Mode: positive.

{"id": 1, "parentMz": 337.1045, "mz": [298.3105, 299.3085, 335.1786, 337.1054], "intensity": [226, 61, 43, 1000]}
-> Best ion formula, uncertain: C18H18NaO5+. This scan alone may not settle the call. RT 544 s.

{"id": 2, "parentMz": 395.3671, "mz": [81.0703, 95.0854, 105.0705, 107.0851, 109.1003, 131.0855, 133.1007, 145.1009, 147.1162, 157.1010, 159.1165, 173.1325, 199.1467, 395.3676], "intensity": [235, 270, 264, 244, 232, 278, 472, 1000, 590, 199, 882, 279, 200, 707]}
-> Best ion formula, uncertain: C29H47+. Likely class: Steroids and steroid derivatives. (p = 0.88). RT 555 s.
Peaks: m/z 81.0703 C6H9+; m/z 95.0854 C7H11+; m/z 105.0705 C8H9+; m/z 107.0851 C8H11+; m/z 109.1003 C8H13+; m/z 131.0855 C10H11+; m/z 133.1007 C10H13+; m/z 145.1009 C11H13+; m/z 147.1162 C11H15+; m/z 157.1010 C12H13+; m/z 159.1165 C12H15+; m/z 173.1325 C13H17+; m/z 199.1467 C15H19+ loss of C14H28; m/z 395.3676 C29H47+ (precursor)
Ranked candidates: Ikshusterol, CCC(CCC(C)C1CCC2C3C(O)C=C4CC(O)CCC4(C)C3CCC12C)C(C)C as [M+H-2H2O]+ 19%; Stigmast-4-ene-3,6-diol, CCC(CCC(C)C1CCC2C3CC(O)C4=CC(O)CCC4(C)C3CCC12C)C(C)C as [M+H-2H2O]+ 4%; CCC(CCC(C)C1CCC2C3C=CC4=CC=CCC4(C)C3CCC12C)C(C)C as [M+H]+ 4%; not listed 73%

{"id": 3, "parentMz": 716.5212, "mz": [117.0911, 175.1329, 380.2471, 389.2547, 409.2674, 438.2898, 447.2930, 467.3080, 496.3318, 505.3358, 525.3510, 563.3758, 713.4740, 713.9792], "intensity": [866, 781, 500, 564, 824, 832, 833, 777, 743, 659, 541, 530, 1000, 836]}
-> Best ion formula, uncertain: C39H75NO8P+. This scan alone may not settle the call. (p = 0.74). RT 564 s.
Peaks: m/z 117.0911 C6H13O2+; m/z 175.1329 C9H19O3+; m/z 409.2674 C20H42O6P+; m/z 467.3080 C23H48O7P+; m/z 525.3510 C26H54O8P+ loss of C13H21N

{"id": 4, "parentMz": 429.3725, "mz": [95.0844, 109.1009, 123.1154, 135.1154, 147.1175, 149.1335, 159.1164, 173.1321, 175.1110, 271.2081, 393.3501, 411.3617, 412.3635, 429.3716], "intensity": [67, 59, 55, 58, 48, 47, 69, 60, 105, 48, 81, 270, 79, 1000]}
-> C29H49O2+; most likely C29H48O2 as [M+H]+. No structure assigned. (p = 0.79). RT 564 s.
Peaks: m/z 95.0844 C7H11+; m/z 109.1009 C8H13+; m/z 123.1154 C9H15+; m/z 135.1154 C10H15+; m/z 147.1175 C11H15+; m/z 149.1335 C11H17+; m/z 159.1164 C12H15+; m/z 173.1321 C13H17+; m/z 175.1110 C12H15O+; m/z 393.3501 C29H45+ loss of 2 H2O; m/z 411.3617 C29H47O+ loss of H2O; m/z 429.3716 C29H49O2+ (precursor)
Ranked candidates for C29H48O2 [M+H]+: CCC(CCC(C)C1CCC2C3C(=O)C=C4CC(O)CCC4(C)C3CCC12C)C(C)C 12%; CCC(CCC(C)C1CCC2C3C(C=O)=C4CC(O)CCC4(C)C3CCC12C)C(C)C 8%; Stigmastane-3,6-dione, CCC(CCC(C)C1CCC2C3CC(=O)C4CC(=O)CCC4(C)C3CCC12C)C(C)C 4%; not listed 76%

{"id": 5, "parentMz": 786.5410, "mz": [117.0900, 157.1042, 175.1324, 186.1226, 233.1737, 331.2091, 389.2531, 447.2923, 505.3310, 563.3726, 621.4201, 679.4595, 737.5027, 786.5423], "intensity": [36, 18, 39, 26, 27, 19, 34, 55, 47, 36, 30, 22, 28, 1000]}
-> Best ion formula, uncertain: C44H78NNaO7P+. Another ion of the same compound would help confirm this. (p = 0.80). RT 578 s.
Peaks: m/z 117.0900 C6H13O2+; m/z 175.1324 C9H19O3+; m/z 186.1226 C11H17NNa+; m/z 233.1737 C12H25O4+; m/z 786.5423 C44H78NNaO7P+ (precursor)

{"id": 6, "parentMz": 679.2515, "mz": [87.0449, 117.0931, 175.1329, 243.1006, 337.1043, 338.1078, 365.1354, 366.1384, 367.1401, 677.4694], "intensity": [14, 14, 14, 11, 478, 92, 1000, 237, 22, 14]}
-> Candidate ion formulas, none certain: C40H39O10+ 0.20. RT 541 s.

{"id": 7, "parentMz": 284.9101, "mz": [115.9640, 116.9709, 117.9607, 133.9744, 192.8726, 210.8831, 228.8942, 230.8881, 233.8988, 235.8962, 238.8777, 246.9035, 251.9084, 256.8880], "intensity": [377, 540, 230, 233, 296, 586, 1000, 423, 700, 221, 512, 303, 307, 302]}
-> Reads as inorganic or metal-containing ion. (p = 0.80). RT 622 s.

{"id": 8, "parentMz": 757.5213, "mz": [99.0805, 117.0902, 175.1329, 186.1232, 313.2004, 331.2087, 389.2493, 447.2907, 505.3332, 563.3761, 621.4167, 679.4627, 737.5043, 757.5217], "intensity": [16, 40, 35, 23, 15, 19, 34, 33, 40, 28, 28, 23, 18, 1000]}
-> Best ion formula, uncertain: C42H75N2NaO6P+. Another ion of the same compound would help confirm this. (p = 0.80). RT 565 s.
Peaks: m/z 99.0805 C6H11O+; m/z 117.0902 C6H13O2+; m/z 175.1329 C9H19O3+; m/z 186.1232 C11H17NNa+; m/z 757.5217 C42H75N2NaO6P+ (precursor)

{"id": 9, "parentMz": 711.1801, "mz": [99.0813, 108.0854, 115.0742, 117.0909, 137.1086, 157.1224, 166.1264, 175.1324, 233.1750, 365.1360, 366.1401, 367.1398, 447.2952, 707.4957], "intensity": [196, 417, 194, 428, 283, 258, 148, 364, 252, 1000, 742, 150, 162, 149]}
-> By mass alone: 137.1086 C8H13N2+. RT 592 s.

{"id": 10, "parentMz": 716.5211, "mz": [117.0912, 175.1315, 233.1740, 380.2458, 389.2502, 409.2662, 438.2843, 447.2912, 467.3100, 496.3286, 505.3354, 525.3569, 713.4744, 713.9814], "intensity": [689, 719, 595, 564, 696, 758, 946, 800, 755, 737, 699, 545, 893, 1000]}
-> Best ion formula, uncertain: C39H75NO8P+. This scan alone may not settle the call. RT 563 s.

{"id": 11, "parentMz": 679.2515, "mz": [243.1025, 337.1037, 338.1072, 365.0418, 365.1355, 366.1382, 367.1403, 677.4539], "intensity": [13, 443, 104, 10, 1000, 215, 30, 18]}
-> Candidate ion formulas, none certain: C40H39O10+ 0.15. RT 548 s.

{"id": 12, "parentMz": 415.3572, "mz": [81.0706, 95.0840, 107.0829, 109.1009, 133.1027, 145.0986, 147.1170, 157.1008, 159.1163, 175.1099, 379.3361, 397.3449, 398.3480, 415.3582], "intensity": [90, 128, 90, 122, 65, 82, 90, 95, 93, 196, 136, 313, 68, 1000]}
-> C28H47O2+; most likely C28H46O2 as [M+H]+. No structure assigned. Likely class: Steroids and steroid derivatives. This scan alone may not settle the call. (p = 0.78). RT 551 s.
Peaks: m/z 81.0706 C6H9+; m/z 95.0840 C7H11+; m/z 109.1009 C8H13+; m/z 147.1170 C11H15+; m/z 157.1008 C12H13+; m/z 159.1163 C12H15+; m/z 175.1099 C12H15O+; m/z 379.3361 C28H43+ loss of 2 H2O; m/z 397.3449 C28H45O+ loss of H2O; m/z 415.3582 C28H47O2+ (precursor)
Ranked candidates for C28H46O2 [M+H]+: 7-Ketocampesterol, CC(C)C(C)CCC(C)C1CCC2C3C(=O)C=C4CC(O)CCC4(C)C3CCC12C 16%; CCC(CCCC1CCC2C3C(=O)C=C4CC(O)CCC4(C)C3CCC12C)C(C)C 9%; CC(CCCC(C)(C)C)C1CCC2C3C(=O)C=C4CC(O)CCC4(C)C3CCC12C 6%; not listed 69%

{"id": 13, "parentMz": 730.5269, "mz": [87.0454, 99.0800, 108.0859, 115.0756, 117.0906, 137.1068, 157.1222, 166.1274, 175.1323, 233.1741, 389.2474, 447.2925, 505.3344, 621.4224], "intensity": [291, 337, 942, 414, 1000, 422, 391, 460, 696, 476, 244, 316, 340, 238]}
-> By mass alone: 87.0454 C4H7O2+. RT 608 s.

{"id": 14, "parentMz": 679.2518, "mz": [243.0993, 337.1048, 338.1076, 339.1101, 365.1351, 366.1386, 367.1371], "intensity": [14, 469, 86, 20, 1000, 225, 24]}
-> Candidate ion formulas, none certain: C40H39O10+ 0.17. RT 580 s.

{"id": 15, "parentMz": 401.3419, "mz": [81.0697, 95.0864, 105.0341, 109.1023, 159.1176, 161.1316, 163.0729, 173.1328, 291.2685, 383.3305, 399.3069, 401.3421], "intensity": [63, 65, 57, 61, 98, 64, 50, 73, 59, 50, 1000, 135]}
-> Ion formula C27H45O2+; adduct and structure open. This scan alone may not settle the call. Some main peaks are unassigned, so the spectrum may be mixed. RT 540 s.

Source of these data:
Organism or sample type: Homo sapiens
Instrument: maXis
Preparation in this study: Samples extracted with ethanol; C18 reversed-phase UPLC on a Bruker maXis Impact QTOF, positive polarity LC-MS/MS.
Method: C18 RP-UPLC maXis Impact positive mode
Material: feces
Clinical group: healthy late preterm infant
Tags: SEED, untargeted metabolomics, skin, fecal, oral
